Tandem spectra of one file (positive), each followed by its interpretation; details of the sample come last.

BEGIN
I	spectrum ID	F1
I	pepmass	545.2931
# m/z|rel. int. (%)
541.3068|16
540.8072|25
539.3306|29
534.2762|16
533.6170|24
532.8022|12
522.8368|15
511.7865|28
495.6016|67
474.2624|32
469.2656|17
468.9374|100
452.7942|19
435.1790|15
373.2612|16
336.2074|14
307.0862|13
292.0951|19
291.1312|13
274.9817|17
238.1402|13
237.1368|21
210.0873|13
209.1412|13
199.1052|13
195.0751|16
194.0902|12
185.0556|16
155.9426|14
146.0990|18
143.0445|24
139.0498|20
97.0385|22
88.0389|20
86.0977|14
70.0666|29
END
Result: Reads as multiply charged ion. Another ion of the same compound would help confirm this. Estimated probability 0.90. The spectrum may be mixed. RT 214 s. Energy setting: 15.

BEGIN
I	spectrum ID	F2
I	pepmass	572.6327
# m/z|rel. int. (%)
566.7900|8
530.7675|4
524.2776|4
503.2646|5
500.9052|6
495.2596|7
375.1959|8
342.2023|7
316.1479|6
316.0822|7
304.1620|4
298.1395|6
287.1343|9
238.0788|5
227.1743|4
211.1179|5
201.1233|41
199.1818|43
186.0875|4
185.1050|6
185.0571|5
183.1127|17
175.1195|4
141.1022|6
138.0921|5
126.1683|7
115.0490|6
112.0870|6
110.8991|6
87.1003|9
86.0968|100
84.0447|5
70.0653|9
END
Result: No confident formula. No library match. The spectrum may be mixed. RT 199 s. Energy setting: 15.

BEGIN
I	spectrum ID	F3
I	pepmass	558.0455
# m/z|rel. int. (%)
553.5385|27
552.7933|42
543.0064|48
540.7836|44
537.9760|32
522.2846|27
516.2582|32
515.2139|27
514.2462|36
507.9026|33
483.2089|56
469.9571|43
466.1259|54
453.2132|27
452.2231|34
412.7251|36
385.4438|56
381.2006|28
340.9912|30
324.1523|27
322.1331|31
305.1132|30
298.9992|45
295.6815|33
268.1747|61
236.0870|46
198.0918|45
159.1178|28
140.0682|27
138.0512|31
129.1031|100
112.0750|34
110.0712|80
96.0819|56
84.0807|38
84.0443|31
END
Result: No confident formula. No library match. The spectrum may be mixed. RT 230 s. Energy setting: 15.

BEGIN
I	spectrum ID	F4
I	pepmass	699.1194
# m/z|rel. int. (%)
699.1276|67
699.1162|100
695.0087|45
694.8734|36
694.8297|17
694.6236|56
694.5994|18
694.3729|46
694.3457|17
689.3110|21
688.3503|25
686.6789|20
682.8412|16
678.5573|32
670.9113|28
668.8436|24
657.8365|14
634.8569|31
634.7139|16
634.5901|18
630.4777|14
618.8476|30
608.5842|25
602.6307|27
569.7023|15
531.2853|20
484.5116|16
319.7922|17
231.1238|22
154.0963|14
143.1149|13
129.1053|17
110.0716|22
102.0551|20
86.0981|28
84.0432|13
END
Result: No confident formula. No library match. The spectrum may be mixed. RT 218 s. Energy setting: 15.

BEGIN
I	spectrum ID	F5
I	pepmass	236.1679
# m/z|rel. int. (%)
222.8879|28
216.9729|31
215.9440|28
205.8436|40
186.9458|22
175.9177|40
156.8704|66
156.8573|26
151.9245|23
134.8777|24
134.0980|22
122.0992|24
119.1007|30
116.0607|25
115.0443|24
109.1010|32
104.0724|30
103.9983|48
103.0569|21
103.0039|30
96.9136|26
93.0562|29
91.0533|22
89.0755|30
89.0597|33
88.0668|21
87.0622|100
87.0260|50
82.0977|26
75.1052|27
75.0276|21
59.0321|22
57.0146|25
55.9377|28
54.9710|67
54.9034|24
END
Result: No confident formula. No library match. RT 204 s. Energy setting: 15.

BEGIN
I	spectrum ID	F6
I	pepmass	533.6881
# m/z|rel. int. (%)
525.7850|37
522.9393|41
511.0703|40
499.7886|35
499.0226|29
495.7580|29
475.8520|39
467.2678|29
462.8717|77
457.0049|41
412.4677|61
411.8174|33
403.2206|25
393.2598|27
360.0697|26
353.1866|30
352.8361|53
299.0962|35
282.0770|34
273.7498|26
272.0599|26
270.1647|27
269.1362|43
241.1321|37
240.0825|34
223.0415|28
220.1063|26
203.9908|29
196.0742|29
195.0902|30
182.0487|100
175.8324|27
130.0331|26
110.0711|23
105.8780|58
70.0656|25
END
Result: No confident formula. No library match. The spectrum may be mixed. RT 197 s. Energy setting: 15.

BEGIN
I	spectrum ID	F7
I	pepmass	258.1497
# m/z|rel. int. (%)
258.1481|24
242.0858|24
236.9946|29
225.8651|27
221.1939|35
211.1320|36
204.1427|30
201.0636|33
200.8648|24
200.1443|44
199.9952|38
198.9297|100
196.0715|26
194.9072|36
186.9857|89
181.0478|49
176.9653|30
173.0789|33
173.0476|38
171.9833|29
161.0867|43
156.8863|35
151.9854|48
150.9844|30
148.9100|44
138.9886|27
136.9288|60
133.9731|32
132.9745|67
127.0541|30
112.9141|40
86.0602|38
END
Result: No confident formula. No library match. RT 230 s. Energy setting: 15.

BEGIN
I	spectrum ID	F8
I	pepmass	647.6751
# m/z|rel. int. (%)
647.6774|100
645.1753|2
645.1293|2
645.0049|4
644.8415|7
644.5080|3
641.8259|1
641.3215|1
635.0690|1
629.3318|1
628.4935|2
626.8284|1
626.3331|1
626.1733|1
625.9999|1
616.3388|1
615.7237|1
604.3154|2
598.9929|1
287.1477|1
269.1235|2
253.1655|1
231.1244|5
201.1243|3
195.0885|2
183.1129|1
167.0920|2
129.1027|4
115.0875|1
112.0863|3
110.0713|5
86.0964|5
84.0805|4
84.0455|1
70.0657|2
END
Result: No confident formula. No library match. The spectrum may be mixed. RT 208 s. Energy setting: 15.

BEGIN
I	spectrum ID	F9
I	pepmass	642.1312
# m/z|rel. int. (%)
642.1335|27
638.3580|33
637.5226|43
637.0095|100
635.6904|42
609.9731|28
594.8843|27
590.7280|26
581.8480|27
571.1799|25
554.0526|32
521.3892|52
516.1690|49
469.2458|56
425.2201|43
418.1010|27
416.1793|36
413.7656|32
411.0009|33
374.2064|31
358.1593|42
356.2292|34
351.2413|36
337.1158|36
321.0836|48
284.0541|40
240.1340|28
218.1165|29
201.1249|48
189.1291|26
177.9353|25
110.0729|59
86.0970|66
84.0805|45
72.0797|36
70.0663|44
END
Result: No confident formula. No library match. The spectrum may be mixed. RT 223 s. Energy setting: 15.

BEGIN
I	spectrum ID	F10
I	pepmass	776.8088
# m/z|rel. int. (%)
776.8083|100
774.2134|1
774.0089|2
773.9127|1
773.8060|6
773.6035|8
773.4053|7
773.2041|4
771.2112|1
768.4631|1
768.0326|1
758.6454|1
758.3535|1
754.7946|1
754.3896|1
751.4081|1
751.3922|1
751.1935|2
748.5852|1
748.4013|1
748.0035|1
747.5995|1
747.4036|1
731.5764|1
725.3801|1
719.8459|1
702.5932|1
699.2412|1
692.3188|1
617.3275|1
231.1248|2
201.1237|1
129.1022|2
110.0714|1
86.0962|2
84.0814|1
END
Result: No confident formula. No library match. The spectrum may be mixed. RT 208 s. Energy setting: 15.

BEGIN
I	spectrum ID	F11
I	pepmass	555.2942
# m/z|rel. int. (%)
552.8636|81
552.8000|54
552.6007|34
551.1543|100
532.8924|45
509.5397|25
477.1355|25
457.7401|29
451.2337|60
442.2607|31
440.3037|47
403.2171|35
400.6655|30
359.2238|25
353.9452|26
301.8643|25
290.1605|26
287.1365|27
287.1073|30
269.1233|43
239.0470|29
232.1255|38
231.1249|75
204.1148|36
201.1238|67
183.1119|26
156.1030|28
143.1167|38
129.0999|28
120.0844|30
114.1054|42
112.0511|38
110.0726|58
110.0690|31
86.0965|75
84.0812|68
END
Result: No confident formula. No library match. The spectrum may be mixed. RT 209 s. Energy setting: 15.

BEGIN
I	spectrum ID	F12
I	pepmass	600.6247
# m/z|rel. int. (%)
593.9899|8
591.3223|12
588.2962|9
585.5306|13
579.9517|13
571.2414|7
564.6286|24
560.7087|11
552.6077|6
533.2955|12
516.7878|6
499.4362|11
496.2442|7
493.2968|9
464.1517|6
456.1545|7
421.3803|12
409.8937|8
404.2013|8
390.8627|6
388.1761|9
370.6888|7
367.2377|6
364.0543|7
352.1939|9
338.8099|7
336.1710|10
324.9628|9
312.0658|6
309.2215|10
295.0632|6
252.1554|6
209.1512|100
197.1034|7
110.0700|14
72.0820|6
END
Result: No confident formula. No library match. The spectrum may be mixed. RT 201 s. Energy setting: 15.

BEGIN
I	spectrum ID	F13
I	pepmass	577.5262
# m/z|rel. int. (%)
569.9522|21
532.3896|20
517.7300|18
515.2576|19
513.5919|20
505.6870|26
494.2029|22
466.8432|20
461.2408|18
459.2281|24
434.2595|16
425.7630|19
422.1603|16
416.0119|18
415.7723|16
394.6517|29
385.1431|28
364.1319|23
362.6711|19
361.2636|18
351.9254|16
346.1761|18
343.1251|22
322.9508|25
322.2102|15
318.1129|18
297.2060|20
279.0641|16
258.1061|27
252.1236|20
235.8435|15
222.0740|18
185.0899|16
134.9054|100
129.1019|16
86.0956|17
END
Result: No confident formula. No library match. The spectrum may be mixed. RT 205 s. Energy setting: 15.

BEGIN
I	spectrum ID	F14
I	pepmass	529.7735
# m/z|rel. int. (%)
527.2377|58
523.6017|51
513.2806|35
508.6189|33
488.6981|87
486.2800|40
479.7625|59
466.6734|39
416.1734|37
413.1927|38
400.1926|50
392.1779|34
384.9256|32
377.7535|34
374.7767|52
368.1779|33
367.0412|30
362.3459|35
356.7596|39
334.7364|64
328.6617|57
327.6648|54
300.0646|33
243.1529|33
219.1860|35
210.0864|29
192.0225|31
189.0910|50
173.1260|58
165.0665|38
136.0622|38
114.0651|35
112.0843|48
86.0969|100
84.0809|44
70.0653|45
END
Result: No confident formula. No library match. The spectrum may be mixed. RT 197 s. Energy setting: 15.

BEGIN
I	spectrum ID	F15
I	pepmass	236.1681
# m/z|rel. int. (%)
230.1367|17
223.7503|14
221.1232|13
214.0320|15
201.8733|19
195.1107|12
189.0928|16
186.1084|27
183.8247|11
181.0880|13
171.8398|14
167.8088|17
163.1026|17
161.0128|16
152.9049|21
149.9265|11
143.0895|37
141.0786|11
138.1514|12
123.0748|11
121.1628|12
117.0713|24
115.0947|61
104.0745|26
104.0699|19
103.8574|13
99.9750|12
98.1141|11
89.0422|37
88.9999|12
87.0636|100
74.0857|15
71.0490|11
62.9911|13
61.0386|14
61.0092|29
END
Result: No confident formula. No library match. RT 228 s. Energy setting: 15.

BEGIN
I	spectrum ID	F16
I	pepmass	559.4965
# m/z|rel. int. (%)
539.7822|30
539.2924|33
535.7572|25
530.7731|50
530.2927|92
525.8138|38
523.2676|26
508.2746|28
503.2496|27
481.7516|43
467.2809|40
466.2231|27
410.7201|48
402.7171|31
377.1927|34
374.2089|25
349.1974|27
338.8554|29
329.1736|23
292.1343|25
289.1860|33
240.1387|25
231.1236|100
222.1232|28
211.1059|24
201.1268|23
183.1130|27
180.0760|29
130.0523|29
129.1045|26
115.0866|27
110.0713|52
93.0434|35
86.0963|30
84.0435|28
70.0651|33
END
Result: No confident formula. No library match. The spectrum may be mixed. RT 217 s. Energy setting: 15.

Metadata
MS platform: Waters SYNAPT G2-S
